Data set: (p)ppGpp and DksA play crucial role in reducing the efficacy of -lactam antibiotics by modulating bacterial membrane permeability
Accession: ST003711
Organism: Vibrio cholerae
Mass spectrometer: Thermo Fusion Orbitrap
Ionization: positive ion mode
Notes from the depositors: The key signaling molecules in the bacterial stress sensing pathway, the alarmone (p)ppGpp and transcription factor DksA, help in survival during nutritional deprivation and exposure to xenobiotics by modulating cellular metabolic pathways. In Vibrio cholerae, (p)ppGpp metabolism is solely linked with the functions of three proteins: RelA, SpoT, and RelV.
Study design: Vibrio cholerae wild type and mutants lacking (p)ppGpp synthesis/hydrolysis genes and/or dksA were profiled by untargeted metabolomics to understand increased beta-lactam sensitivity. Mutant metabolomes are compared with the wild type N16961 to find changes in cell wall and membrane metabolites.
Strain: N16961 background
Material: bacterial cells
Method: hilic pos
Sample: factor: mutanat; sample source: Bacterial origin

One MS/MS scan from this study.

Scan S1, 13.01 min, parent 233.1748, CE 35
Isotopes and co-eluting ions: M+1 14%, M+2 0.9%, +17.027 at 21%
[50.945:8], [57.034:100] <C3H5O+>, [59.050:42] <C3H7O+>
[128.937:8]
Result: Tentative composition C12H25O4+.
